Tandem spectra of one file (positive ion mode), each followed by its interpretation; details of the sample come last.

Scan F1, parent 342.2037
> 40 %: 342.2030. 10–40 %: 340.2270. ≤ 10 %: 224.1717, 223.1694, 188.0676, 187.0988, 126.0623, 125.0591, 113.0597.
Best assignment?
Best ion formula, uncertain: C19H29NNaO3+. (p = 0.77). It comes off at 11.3 min.
Fragment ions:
  113.0597: C6H9O2+
  125.0591: C7H9O2+
  187.0988: C12H13NO+•
  188.0676: C9H11NNaO2+ (C10H18O lost)
  223.1694: C14H23O2+ (C5H6NNaO lost)
  342.2030: C19H29NNaO3+ (precursor)

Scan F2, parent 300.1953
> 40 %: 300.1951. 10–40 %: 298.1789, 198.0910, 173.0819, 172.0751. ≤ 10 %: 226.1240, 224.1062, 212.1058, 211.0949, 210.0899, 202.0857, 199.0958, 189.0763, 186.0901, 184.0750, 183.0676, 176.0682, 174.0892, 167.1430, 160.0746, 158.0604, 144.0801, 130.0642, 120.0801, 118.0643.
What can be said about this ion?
Small ions: 167.1430 C11H19O+, 144.0801 C10H10N+. It comes off at 11.4 min.

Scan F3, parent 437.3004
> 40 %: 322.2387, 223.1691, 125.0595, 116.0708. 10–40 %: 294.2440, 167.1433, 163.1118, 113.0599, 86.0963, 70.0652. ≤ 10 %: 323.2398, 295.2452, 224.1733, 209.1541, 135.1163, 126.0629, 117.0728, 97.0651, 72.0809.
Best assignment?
Best ion formula, uncertain: C24H41N2O5+. This ion alone may not settle the call. (p = 0.79). It comes off at 11.3 min.
Fragment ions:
  70.0652: C4H8N+
  72.0809: C4H10N+
  86.0963: C5H12N+
  97.0651: C6H9O+
  113.0599: C6H9O2+
  116.0708: C5H10NO2+
  125.0595: C7H9O2+
  135.1163: C10H15+
  163.1118: C11H15O+
  167.1433: C11H19O+
  209.1541: C13H21O2+
  223.1691: C14H23O2+

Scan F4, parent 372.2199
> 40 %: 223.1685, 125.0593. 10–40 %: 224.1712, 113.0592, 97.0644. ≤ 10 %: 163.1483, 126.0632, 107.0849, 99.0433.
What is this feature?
Formula candidates: C19H34NO4S+ (score 0.73, explains 79%). If right, neutral C19H33NO4S, [M+H]+. Assuming C19H34NO4S+: fragments: 223.1685 C14H23O2+, 125.0593 C7H9O2+, 113.0592 C6H9O2+, 97.0644 C6H9O+. It comes off at 11.4 min.

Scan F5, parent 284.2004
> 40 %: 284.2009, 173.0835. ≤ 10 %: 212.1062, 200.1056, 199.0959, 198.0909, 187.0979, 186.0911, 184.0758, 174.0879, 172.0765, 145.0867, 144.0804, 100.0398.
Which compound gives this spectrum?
[M+H]+ of C19H25NO; best candidate, uncertain: 3-methyl-2-[(E)-non-2-enyl]-1H-quinolin-4-one, CCCCCCC=CCc1[nH]c2ccccc2c(=O)c1C. Class: Quinolines and derivatives. (p = 0.62). It comes off at 11.4 min.
Fragment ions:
  144.0804: C10H10N+ (C9H16O lost)
  172.0765: C11H10NO+ (C8H16 lost)
  173.0835: C11H11NO+•
  184.0758: C12H10NO+ (C7H16 lost)
  186.0911: C12H12NO+ (C7H14 lost)
  198.0909: C13H12NO+ (C6H14 lost)
  212.1062: C14H14NO+ (C5H12 lost)
  284.2009: C19H26NO+ (precursor)
Chance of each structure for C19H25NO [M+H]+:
  3-methyl-2-[(E)-non-2-enyl]-1H-quinolin-4-one, CCCCCCC=CCc1[nH]c2ccccc2c(=O)c1C: 62%
  2-methyl-3-[(Z)-non-2-enyl]-1H-quinolin-4-one, CCCCCCC=CCc1c(C)[nH]c2ccccc2c1=O: 6%
  none of these: 32%

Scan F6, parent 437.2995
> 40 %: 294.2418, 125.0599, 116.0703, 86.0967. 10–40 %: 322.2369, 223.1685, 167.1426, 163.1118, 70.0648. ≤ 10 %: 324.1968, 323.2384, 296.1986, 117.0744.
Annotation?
Best ion formula, uncertain: C24H41N2O5+. This ion alone may not settle the call. (p = 0.79). It comes off at 11.3 min.
Fragment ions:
  70.0648: C4H8N+
  86.0967: C5H12N+
  116.0703: C5H10NO2+
  125.0599: C7H9O2+
  163.1118: C11H15O+
  167.1426: C11H19O+
  223.1685: C14H23O2+
  294.2418: C18H32NO2+ (C6H9NO3 lost)
  322.2369: C19H32NO3+ (C5H9NO2 lost)

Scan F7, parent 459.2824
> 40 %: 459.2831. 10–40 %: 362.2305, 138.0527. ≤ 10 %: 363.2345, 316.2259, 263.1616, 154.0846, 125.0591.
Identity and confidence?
Best ion formula, uncertain: C24H40N2NaO5+. This scan alone may not settle the call. (p = 0.79). It comes off at 11.3 min.
Fragment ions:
  125.0591: C7H9O2+
  138.0527: C5H9NNaO2+
  154.0846: C6H13NNaO2+
  263.1616: C14H24NaO3+ (C10H16N2O2 lost)
  316.2259: C20H30NO2+ (C4H10NNaO3 lost)
  362.2305: C19H33NNaO4+ (C5H7NO lost)
  459.2831: C24H40N2NaO5+ (precursor)

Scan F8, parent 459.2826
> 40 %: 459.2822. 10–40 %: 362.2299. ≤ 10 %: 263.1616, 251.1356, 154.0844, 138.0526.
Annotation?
Best ion formula, uncertain: C24H40N2NaO5+. (p = 0.81). It comes off at 11.3 min.
Fragment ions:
  138.0526: C5H9NNaO2+
  154.0844: C6H13NNaO2+
  251.1356: C11H20N2NaO3+
  263.1616: C14H24NaO3+ (C10H16N2O2 lost)
  362.2299: C19H33NNaO4+ (C5H7NO lost)
  459.2822: C24H40N2NaO5+ (precursor)

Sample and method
Source: Burkholderia
Acquired on: impact
Run details: strain: Burkholderia multivorans CF-1; medium: LB; extract: solid-phase extraction; time: 48 h
Study: Burkholderia trimethoprim LB
Tags: Burkholderia, Trimethoprim
Accession: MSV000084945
